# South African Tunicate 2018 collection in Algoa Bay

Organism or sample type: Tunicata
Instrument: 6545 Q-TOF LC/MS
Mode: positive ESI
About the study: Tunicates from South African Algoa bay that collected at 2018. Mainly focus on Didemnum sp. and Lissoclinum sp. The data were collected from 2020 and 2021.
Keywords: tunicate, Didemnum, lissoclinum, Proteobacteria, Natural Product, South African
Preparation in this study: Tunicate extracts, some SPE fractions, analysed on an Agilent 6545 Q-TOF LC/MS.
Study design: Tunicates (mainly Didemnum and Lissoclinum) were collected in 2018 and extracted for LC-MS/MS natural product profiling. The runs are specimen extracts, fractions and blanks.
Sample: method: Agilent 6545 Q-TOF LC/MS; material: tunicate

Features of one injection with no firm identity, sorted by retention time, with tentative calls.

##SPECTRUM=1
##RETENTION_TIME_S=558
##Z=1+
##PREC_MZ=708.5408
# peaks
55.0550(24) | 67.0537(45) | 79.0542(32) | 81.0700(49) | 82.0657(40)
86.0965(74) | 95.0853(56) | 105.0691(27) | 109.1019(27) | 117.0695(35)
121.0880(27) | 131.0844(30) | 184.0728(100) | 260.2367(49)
Low-mass fragments fit 131.0844 C10H11+, 117.0695 C9H9+, 95.0853 C7H11+, 86.0965 C5H12N+, 82.0657 C5H8N+, 81.0700 C6H9+, 79.0542 C6H7+, 67.0537 C5H7+.

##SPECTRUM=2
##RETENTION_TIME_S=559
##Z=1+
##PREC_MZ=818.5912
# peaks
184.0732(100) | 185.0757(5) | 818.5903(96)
Likely the lipid PC 36:2;O2 (C44H84NO10P, [M+H]+). Estimated probability 0.79.

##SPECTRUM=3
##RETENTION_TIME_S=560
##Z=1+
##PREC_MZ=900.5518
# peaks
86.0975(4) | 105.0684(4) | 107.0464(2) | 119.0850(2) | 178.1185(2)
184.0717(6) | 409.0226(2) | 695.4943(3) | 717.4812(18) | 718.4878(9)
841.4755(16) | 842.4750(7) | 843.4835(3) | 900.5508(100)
Losses from the precursor: C3H9N to 841.4755. Likely the lipid PC 44:12 (C52H80NO8P, [M+Na]+). Estimated probability 0.80.

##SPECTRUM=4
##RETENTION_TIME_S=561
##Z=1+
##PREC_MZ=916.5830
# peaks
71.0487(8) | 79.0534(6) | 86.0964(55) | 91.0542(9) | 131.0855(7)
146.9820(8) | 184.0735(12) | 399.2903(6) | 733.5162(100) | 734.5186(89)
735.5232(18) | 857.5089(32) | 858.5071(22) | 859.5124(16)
Losses from the precursor: C3H9N to 857.5089. C53H84NNaO8P+; most likely C53H84NO8P as [M+Na]+. No structure assigned. Estimated probability 0.84.

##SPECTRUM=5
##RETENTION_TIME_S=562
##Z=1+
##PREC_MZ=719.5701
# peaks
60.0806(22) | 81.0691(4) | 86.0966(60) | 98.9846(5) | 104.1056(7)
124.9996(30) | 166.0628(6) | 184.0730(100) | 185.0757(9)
C39H80N2O7P+; most likely C39H79N2O7P as [M+H]+. No structure assigned. Estimated probability 0.85.

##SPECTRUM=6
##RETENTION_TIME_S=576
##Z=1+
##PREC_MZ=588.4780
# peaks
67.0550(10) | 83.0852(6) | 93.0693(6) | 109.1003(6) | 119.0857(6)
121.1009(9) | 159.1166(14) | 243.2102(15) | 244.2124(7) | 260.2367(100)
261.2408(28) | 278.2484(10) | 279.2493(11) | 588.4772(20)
Low-mass fragments fit 159.1166 C12H15+, 121.1009 C9H13+, 119.0857 C9H11+, 109.1003 C8H13+, 93.0693 C7H9+, 83.0852 C6H11+.

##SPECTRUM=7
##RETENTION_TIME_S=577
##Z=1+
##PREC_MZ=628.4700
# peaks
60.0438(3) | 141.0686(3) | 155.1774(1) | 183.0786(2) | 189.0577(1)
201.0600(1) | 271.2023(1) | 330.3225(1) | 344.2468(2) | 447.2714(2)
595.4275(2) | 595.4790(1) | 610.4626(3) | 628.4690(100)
Low-mass fragments fit 141.0686 C11H9+, 60.0438 C2H6NO+.

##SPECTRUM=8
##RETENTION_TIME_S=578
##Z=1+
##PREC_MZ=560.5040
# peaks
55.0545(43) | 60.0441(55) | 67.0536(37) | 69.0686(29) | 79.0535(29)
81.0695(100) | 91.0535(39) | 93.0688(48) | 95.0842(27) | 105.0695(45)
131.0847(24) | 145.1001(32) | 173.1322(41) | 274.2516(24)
Ion formula probably C36H66NO3+. Estimated probability 0.65.

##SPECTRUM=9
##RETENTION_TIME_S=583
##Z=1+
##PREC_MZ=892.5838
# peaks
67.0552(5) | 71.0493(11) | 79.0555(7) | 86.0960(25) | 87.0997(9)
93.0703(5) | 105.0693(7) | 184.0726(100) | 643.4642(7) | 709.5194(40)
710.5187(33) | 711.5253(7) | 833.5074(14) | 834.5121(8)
Losses from the precursor: C3H9N to 833.5074. Ion formula probably C51H84NNaO8P+. This ion alone may not settle the call. Estimated probability 0.85.

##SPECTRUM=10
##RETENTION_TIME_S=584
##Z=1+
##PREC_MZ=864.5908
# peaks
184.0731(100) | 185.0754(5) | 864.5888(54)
Tentatively the lipid LPC 44:12 (C52H82NO7P, [M+H]+). Estimated probability 0.54.

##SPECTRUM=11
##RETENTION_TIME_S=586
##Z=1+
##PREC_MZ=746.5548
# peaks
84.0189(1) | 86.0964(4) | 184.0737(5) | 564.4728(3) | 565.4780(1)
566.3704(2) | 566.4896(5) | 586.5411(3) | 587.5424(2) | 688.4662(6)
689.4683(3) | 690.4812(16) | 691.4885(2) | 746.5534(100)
Losses from the precursor: C6H12O6 to 566.4896. Composition C42H77NNaO8+; not identified further. A better scan would help confirm this.

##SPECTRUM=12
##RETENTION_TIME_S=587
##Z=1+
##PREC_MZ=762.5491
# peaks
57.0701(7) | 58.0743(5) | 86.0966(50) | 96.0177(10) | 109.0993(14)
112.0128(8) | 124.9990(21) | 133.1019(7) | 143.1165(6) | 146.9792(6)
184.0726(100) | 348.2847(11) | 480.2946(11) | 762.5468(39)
Low-mass fragments fit 86.0966 C5H12N+, 57.0701 C4H9+.

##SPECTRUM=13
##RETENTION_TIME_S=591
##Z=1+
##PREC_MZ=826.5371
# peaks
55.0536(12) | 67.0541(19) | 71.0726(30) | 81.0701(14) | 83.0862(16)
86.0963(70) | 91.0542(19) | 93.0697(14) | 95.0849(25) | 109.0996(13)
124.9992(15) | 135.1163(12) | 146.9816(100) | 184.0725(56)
C46H78NNaO8P+; most likely C46H78NO8P as [M+Na]+. No structure assigned. A better scan would help confirm this. Estimated probability 0.83.

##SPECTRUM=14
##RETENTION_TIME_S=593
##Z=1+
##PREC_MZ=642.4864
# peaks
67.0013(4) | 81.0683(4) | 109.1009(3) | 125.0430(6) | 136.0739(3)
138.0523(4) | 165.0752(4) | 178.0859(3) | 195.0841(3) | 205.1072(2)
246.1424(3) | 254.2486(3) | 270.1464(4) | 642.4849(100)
Low-mass fragments fit 109.1009 C8H13+.

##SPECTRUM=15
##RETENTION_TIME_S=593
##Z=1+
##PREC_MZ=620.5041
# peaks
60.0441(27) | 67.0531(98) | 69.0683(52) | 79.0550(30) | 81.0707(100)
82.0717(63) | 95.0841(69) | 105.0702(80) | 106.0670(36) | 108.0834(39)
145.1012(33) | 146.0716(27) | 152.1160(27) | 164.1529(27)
Low-mass fragments fit 145.1012 C11H13+, 105.0702 C8H9+, 67.0531 C5H7+, 60.0441 C2H6NO+.

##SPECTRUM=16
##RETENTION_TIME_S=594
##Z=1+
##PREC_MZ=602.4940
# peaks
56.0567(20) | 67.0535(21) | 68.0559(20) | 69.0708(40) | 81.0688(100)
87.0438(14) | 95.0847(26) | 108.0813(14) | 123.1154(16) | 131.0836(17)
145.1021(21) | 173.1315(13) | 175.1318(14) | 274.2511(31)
Low-mass fragments fit 173.1315 C13H17+, 108.0813 C7H10N+, 95.0847 C7H11+, 87.0438 C4H7O2+, 81.0688 C6H9+, 67.0535 C5H7+.

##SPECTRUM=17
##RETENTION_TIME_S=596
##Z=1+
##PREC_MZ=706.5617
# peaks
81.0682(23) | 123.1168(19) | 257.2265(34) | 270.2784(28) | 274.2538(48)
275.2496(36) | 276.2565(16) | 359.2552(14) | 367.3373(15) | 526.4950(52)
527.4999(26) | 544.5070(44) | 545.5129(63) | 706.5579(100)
Losses from the precursor: C6H10O5 to 544.5070, C6H12O6 to 526.4950. Ion formula probably C42H76NO7+. Estimated probability 0.60.

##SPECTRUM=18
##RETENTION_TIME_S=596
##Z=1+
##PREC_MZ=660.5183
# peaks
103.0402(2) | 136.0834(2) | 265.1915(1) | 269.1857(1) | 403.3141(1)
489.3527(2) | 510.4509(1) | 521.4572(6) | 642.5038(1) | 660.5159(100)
Losses from the precursor: H2O to 642.5038. C38H71NNaO6+; most likely C38H71NO6 as [M+Na]+. No structure assigned. This ion alone may not settle the call. Estimated probability 0.76.

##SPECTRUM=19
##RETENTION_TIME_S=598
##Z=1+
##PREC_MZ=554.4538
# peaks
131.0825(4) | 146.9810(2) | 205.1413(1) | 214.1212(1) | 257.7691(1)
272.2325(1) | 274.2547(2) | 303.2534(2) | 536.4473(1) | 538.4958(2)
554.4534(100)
Ion formula probably C34H61NNaO3+. This ion alone may not settle the call.

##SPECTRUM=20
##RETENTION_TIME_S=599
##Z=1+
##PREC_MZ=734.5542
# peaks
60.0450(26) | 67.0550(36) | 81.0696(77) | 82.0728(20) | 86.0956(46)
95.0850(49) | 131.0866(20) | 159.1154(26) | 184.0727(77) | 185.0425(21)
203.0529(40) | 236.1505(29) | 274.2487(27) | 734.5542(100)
Low-mass fragments fit 159.1154 C12H15+, 95.0850 C7H11+, 86.0956 C5H12N+, 81.0696 C6H9+, 60.0450 C2H6NO+.

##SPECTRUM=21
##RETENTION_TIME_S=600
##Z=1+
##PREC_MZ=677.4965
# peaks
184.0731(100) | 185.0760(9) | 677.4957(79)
Ion formula probably C36H71NO8P+. What was isolated is the M+1 isotope of that ion. Estimated probability 0.50.

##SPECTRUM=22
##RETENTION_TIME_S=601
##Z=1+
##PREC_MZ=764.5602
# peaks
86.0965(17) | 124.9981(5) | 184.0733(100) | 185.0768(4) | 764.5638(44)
Likely the lipid PC O-36:6 (C44H78NO7P, [M+H]+). Estimated probability 0.87.

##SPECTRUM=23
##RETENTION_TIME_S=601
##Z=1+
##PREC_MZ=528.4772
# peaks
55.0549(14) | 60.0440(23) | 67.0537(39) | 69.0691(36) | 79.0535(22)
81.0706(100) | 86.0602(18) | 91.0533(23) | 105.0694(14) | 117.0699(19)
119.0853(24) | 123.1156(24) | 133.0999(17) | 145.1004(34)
Low-mass fragments fit 145.1004 C11H13+, 123.1156 C9H15+, 119.0853 C9H11+, 91.0533 C7H7+, 79.0535 C6H7+, 69.0691 C5H9+, 67.0537 C5H7+, 60.0440 C2H6NO+.

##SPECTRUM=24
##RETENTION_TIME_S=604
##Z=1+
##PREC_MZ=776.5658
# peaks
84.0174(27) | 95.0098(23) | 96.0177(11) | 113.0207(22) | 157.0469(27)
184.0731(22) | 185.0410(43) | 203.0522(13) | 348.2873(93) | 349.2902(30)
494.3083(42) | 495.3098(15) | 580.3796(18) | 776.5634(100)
Likely the lipid HexCer 37:3;O3 (C43H79NO9, [M+Na]+). Estimated probability 0.80.

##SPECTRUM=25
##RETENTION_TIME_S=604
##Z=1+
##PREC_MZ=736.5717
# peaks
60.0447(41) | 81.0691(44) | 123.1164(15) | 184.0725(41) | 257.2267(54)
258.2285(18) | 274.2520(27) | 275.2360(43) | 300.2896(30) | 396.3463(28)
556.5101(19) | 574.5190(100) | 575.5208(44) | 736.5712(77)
Losses from the precursor: C6H10O5 to 574.5190. Low-mass fragments fit 123.1164 C9H15+, 81.0691 C6H9+, 60.0447 C2H6NO+.

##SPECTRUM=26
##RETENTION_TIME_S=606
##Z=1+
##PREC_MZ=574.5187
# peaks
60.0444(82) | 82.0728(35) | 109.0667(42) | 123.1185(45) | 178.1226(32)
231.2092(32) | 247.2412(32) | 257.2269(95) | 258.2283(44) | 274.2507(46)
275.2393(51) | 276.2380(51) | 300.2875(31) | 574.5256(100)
Low-mass fragments fit 60.0444 C2H6NO+.

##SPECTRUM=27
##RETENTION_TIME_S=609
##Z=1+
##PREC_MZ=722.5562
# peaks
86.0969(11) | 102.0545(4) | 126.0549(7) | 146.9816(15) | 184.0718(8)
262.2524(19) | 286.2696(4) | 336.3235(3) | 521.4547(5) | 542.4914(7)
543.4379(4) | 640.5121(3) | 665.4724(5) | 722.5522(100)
Losses from the precursor: C6H12O6 to 542.4914. Low-mass fragments fit 126.0549 C6H8NO2+, 102.0545 C4H8NO2+, 86.0969 C5H12N+.

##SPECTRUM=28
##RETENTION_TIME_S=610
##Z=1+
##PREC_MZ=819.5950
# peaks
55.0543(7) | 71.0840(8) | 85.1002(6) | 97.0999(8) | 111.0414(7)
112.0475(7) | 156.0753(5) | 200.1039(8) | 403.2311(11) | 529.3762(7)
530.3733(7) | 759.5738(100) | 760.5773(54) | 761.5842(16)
Losses from the precursor: C2H4O2 to 759.5738. Low-mass fragments fit 156.0753 C6H10N3O2+, 85.1002 C6H13+, 55.0543 C4H7+.

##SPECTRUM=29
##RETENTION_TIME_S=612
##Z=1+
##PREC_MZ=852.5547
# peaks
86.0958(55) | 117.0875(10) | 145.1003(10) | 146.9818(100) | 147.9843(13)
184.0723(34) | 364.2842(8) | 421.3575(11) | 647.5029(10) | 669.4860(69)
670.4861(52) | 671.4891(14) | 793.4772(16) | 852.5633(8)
Losses from the precursor: C3H9N to 793.4772. Low-mass fragments fit 145.1003 C11H13+, 86.0958 C5H12N+.
